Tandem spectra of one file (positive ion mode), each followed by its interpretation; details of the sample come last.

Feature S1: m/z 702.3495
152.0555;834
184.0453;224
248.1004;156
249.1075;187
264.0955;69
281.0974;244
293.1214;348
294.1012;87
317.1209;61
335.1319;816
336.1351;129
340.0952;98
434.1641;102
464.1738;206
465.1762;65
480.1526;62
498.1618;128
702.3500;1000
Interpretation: Likely formula C33H53N5O8S ([M+Na]+, ion C33H53N5NaO8S+). Estimated probability 0.76. RT 301 s.
Annotated peaks: 702.3500 precursor; 264.0955 C10H15N3NaO4+; 249.1075 C9H17N2O6+; 248.1004 C10H15N3NaO3+

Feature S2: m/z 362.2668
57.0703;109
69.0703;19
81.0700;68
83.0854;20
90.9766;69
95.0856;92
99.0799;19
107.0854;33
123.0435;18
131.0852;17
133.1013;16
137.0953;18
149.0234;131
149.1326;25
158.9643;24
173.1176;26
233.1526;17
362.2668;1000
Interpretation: Likely formula C20H37NO3 ([M+Na]+, ion C20H37NNaO3+). Estimated probability 0.71. RT 292 s.
Annotated peaks: 362.2668 precursor; 173.1176 C9H17O3+ (loss of C11H20NNa); 149.1326 C11H17+; 137.0953 C9H13O+; 133.1013 C10H13+; 131.0852 C10H11+; 123.0435 C7H7O2+; 107.0854 C8H11+; 99.0799 C6H11O+; 95.0856 C7H11+; 83.0854 C6H11+; 81.0700 C6H9+; 69.0703 C5H9+; 57.0703 C4H9+

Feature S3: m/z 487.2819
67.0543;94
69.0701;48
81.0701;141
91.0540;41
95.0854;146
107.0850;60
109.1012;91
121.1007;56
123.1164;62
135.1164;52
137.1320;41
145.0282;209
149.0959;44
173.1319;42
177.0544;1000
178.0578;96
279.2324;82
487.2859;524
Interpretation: By mass alone: 135.1164 C10H15+, 123.1164 C9H15+, 121.1007 C9H13+, 109.1012 C8H13+, 107.0850 C8H11+, 95.0854 C7H11+, 81.0701 C6H9+, 67.0543 C5H7+. Tentative formulas, best first: C32H39O4+ 0.30. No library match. RT 306 s.

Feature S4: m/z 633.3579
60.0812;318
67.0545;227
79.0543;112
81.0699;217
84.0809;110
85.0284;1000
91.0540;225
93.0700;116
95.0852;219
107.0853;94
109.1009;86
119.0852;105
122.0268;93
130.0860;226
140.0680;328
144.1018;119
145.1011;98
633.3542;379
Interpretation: By mass alone: 145.1011 C11H13+, 119.0852 C9H11+, 109.1009 C8H13+, 107.0853 C8H11+, 95.0852 C7H11+, 93.0700 C7H9+, 91.0540 C7H7+, 85.0284 C4H5O2+, 84.0809 C5H10N+, 81.0699 C6H9+, 79.0543 C6H7+, 67.0545 C5H7+, 60.0812 C3H10N+. Often a marker: 91.0540 (benzyl or tropylium), 85.0284 (the acylcarnitine marker); isomers are possible. Formula: undetermined. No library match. RT 292 s.

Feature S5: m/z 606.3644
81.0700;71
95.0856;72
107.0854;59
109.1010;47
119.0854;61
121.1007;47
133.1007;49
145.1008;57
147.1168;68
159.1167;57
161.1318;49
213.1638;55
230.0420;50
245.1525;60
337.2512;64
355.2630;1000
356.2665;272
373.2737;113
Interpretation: By mass alone: 159.1167 C12H15+, 147.1168 C11H15+, 145.1008 C11H13+, 119.0854 C9H11+, 107.0854 C8H11+, 95.0856 C7H11+, 81.0700 C6H9+. Formula: undetermined. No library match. RT 307 s.

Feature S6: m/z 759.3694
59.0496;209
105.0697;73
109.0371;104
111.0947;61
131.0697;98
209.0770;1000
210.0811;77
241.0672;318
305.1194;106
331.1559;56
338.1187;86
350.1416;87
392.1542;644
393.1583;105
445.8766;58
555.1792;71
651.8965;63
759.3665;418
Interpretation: By mass alone: 105.0697 C8H9+, 59.0496 C3H7O+. Formula: undetermined. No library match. RT 298 s.

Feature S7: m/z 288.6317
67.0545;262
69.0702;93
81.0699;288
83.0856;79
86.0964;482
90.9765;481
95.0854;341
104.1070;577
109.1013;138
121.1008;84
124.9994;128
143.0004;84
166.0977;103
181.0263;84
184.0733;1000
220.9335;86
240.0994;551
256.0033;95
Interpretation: By mass alone: 86.0964 C5H12N+, 83.0856 C6H11+, 81.0699 C6H9+, 69.0702 C5H9+, 67.0545 C5H7+. Formula: undetermined. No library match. RT 304 s.

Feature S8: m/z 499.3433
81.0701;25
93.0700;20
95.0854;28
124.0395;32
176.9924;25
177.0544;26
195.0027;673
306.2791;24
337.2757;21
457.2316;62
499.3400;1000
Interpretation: Ion formula probably C31H47O5+. This scan alone may not settle the call. RT 301 s.

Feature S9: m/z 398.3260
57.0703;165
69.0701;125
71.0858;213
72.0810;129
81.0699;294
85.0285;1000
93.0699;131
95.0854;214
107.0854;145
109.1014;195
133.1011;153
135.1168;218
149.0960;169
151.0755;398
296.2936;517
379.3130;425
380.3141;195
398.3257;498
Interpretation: Ion formula probably C23H44NO4+. Estimated probability 0.80. RT 309 s.
Annotated peaks: 398.3257 precursor; 296.2936 C19H38NO+ (loss of C4H6O3); 151.0755 C9H11O2+; 149.0960 C10H13O+; 135.1168 C10H15+; 133.1011 C10H13+; 109.1014 C8H13+; 107.0854 C8H11+; 95.0854 C7H11+; 93.0699 C7H9+; 85.0285 C4H5O2+; 81.0699 C6H9+; 72.0810 C4H10N+; 71.0858 C5H11+; 69.0701 C5H9+; 57.0703 C4H9+

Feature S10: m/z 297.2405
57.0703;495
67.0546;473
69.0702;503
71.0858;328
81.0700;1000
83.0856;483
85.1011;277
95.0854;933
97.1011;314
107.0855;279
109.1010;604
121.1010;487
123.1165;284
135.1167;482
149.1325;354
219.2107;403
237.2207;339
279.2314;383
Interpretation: A weak lead: FA 18:1;O2, C18H34O4, [M+H-H2O]+. Estimated probability 0.53. RT 306 s.
Annotated peaks: 279.2314 C18H31O2+ (loss of H2O); 237.2207 C16H29O+ (loss of C2H4O2); 219.2107 C16H27+ (loss of C2H6O3); 149.1325 C11H17+ (loss of C7H16O3); 135.1167 C10H15+ (loss of C8H18O3); 123.1165 C9H15+ (loss of C9H18O3); 121.1010 C9H13+ (loss of C9H20O3); 109.1010 C8H13+ (loss of C10H20O3); 107.0855 C8H11+ (loss of C10H22O3); 97.1011 C7H13+; 95.0854 C7H11+; 85.1011 C6H13+; 83.0856 C6H11+; 81.0700 C6H9+; 71.0858 C5H11+; 69.0702 C5H9+; 67.0546 C5H7+; 57.0703 C4H9+

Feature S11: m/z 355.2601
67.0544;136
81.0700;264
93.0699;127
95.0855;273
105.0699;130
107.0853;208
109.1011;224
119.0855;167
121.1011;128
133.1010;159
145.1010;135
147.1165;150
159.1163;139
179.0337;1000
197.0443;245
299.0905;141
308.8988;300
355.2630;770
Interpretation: By mass alone: 159.1163 C12H15+, 147.1165 C11H15+, 145.1010 C11H13+, 133.1010 C10H13+, 121.1011 C9H13+, 119.0855 C9H11+, 109.1011 C8H13+, 107.0853 C8H11+, 105.0699 C8H9+, 95.0855 C7H11+, 93.0699 C7H9+, 81.0700 C6H9+, 67.0544 C5H7+. Formula: undetermined. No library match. RT 306 s.

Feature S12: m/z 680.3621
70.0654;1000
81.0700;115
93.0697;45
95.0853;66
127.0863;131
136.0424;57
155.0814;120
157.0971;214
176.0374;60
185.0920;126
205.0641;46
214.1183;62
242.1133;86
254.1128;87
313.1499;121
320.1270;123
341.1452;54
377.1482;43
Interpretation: By mass alone: 95.0853 C7H11+, 81.0700 C6H9+, 70.0654 C4H8N+. Often a marker: 70.0654 (proline immonium); isomers are possible. Formula: undetermined. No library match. RT 301 s.

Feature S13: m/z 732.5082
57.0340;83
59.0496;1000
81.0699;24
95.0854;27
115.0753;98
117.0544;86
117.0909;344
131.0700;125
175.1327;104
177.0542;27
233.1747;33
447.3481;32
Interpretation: Ion formula probably C35H74NO14+. Estimated probability 0.57. RT 294 s.
Structure candidates for C35H70O14 [M+NH4]+, most likely first: CC(O)COC(C)COC(C)COC(C)COC(C)COC(C)COC(C)COC(C)COC(C)COC(C)COC(C)COCC(=O)O (in silico) (10%); not listed (90%)
Annotated peaks: 175.1327 C9H19O3+; 131.0700 C6H11O3+; 117.0909 C6H13O2+; 117.0544 C5H9O3+; 115.0753 C6H11O2+; 59.0496 C3H7O+; 57.0340 C3H5O+

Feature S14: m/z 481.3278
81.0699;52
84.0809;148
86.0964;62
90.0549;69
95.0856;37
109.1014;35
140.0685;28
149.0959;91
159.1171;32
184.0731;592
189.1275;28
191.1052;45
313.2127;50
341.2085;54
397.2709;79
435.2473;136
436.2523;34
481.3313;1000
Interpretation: By mass alone: 159.1171 C12H15+, 109.1014 C8H13+, 95.0856 C7H11+, 90.0549 C3H8NO2+, 86.0964 C5H12N+, 84.0809 C5H10N+, 81.0699 C6H9+. Often a marker: 84.0809 (lysine or pipecolate immonium); isomers are possible. Formula: undetermined. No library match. RT 298 s.

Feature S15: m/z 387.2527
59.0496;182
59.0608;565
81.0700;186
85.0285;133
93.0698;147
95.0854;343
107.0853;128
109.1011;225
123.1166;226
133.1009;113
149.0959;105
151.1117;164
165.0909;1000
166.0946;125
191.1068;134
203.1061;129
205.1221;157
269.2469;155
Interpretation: Likely formula C24H34O4 ([M+H]+, ion C24H35O4+). Class: Prenol lipids. Estimated probability 0.89. RT 308 s.
Structure candidates for C24H34O4 [M+H]+, most likely first: 9'-Carboxy-alpha-tocotrienol, CC(=CCCC1(C)CCc2c(C)c(O)c(C)c(C)c2O1)CCC=C(C)C(=O)O (49%); CC(=CCCC1(C)CCc2cc(O)cc(C)c2O1)CCC=C(C)CCC(=O)O (7%); not listed (44%)
Annotated peaks: 205.1221 C13H17O2+ (loss of C11H18O2); 203.1061 C13H15O2+ (loss of C11H20O2); 191.1068 C12H15O2+ (loss of C12H20O2); 165.0909 C10H13O2+; 151.1117 C10H15O+; 149.0959 C10H13O+; 133.1009 C10H13+; 123.1166 C9H15+; 109.1011 C8H13+; 107.0853 C8H11+; 95.0854 C7H11+; 93.0698 C7H9+; 85.0285 C4H5O2+; 81.0700 C6H9+; 59.0496 C3H7O+

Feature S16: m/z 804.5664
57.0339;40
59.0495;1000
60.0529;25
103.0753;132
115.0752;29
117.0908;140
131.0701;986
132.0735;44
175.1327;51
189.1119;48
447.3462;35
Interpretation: Ion formula probably C39H82NO15+. Estimated probability 0.69. RT 307 s.
Structure candidates for C39H78O15 [M+NH4]+, most likely first: CC(O)COC(C)COC(C)COC(C)COC(C)COC(C)COC(C)COC(C)COC(C)COC(C)COC(C)COC(C)COC(C)C(=O)O (in silico) (11%); CC(O)COC(C)COC(C)COC(C)COC(C)COC(C)COC(C)COC(C)COC(C)COC(C)COC(C)COC(C)COCCC(=O)O (6%); not listed (83%)
Annotated peaks: 189.1119 C9H17O4+; 175.1327 C9H19O3+; 131.0701 C6H11O3+; 117.0908 C6H13O2+; 103.0753 C5H11O2+; 59.0495 C3H7O+; 57.0339 C3H5O+

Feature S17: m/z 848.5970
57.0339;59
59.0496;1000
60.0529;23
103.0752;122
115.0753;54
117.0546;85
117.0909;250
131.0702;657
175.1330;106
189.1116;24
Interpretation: Ion formula probably C50H83NNaO8+. This ion alone may not settle the call. Estimated probability 0.61. RT 307 s.
Annotated peaks: 175.1330 C9H19O3+; 131.0702 C6H11O3+; 117.0909 C6H13O2+; 117.0546 C5H9O3+; 115.0753 C6H11O2+; 103.0752 C5H11O2+; 59.0496 C3H7O+; 57.0339 C3H5O+

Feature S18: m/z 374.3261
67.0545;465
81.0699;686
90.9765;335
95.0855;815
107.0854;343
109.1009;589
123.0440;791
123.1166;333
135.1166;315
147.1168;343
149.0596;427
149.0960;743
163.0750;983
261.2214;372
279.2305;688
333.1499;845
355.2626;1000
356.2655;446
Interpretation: Likely formula C21H40O4 ([M+NH4]+, ion C21H44NO4+). Estimated probability 0.86. RT 309 s.
Annotated peaks: 279.2305 C18H31O2+ (loss of C3H13NO2); 261.2214 C18H29O+ (loss of C3H15NO3); 149.0960 C10H13O+; 147.1168 C11H15+; 135.1166 C10H15+; 123.1166 C9H15+; 123.0440 C7H7O2+; 109.1009 C8H13+; 107.0854 C8H11+; 95.0855 C7H11+; 81.0699 C6H9+; 67.0545 C5H7+

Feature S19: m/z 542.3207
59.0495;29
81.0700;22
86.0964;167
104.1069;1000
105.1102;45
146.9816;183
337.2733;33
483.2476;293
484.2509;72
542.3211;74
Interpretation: Likely formula C26H50NO7P ([M+Na]+, ion C26H50NNaO7P+). Estimated probability 0.97. RT 303 s.
Annotated peaks: 542.3211 precursor; 483.2476 C23H41NaO7P+ (loss of C3H9N); 146.9816 C2H5NaO4P+; 104.1069 C5H14NO+; 86.0964 C5H12N+

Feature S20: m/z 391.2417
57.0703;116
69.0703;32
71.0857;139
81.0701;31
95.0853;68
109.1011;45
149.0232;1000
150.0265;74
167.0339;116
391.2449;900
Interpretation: By mass alone: 95.0853 C7H11+, 71.0857 C5H11+, 57.0703 C4H9+. Formula: undetermined. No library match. RT 304 s.

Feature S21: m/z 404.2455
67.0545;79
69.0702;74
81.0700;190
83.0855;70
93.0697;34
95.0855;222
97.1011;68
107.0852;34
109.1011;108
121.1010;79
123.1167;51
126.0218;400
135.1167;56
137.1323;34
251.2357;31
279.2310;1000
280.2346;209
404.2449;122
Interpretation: Ion formula probably C20H38NO5S+. Estimated probability 0.68. RT 294 s.
Annotated peaks: 404.2449 precursor; 279.2310 C18H31O2+ (loss of C2H7NO3S); 135.1167 C10H15+; 126.0218 C2H8NO3S+; 123.1167 C9H15+; 121.1010 C9H13+; 109.1011 C8H13+; 97.1011 C7H13+; 95.0855 C7H11+; 83.0855 C6H11+; 81.0700 C6H9+; 69.0702 C5H9+; 67.0545 C5H7+

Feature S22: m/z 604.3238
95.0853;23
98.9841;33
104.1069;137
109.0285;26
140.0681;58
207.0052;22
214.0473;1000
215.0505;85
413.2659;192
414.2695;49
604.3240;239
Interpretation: Likely formula C34H47NO7 ([M+Na]+, ion C34H47NNaO7+). This scan alone may not settle the call. Estimated probability 0.76. RT 302 s.
Structure candidates for C34H47NO7 [M+Na]+, most likely first: CC(CCC(=O)O)C1CCC2C3C(O)CC4CC(OC(=O)CC5C(=O)Nc6ccccc65)CCC4(C)C3CC(O)C12C (in silico) (14%); not listed (86%)
Annotated peaks: 604.3240 precursor; 214.0473 C10H9NNaO3+; 140.0681 C5H11NNaO2+; 104.1069 C5H14NO+

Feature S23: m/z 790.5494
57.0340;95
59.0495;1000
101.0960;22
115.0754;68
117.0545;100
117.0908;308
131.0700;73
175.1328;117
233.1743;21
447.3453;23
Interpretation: By mass alone: 117.0545 C5H9O3+, 59.0495 C3H7O+, 57.0340 C3H5O+. Formula: undetermined. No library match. RT 303 s.

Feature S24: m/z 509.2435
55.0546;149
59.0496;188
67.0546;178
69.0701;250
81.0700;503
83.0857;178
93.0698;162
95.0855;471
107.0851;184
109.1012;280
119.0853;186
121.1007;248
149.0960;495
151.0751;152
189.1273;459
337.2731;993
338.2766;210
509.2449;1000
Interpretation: By mass alone: 121.1007 C9H13+, 119.0853 C9H11+, 109.1012 C8H13+, 107.0851 C8H11+, 95.0855 C7H11+, 93.0698 C7H9+, 83.0857 C6H11+, 81.0700 C6H9+, 69.0701 C5H9+, 67.0546 C5H7+, 59.0496 C3H7O+, 55.0546 C4H7+. Tentative formulas, best first: C20H37N4O11+ 0.12. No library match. RT 309 s.

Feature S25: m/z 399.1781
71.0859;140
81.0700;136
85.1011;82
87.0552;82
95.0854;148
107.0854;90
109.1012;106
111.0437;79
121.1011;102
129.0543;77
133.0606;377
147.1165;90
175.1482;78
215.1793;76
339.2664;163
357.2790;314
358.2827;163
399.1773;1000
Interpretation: Ion formula probably C21H28NaO6+. Estimated probability 0.53. RT 300 s.
Annotated peaks: 399.1773 precursor; 215.1793 C16H23+ (loss of C5H5NaO6); 175.1482 C13H19+; 147.1165 C11H15+; 129.0543 C6H9O3+; 121.1011 C9H13+; 111.0437 C6H7O2+; 109.1012 C8H13+; 107.0854 C8H11+; 95.0854 C7H11+; 85.1011 C6H13+; 81.0700 C6H9+; 71.0859 C5H11+

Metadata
Sample origin: Mus musculus
Instrument: Q Exactive
Study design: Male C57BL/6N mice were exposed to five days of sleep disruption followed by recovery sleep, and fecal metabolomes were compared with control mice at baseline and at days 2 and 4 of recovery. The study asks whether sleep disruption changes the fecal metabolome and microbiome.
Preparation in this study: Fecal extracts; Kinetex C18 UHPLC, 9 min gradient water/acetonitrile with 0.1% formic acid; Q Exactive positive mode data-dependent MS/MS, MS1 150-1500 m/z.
Material: feces
Method: C18 UHPLC, Q Exactive, positive mode
Strain: C57BL/6N
Study: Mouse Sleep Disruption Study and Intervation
Tags: Sleep Disruption
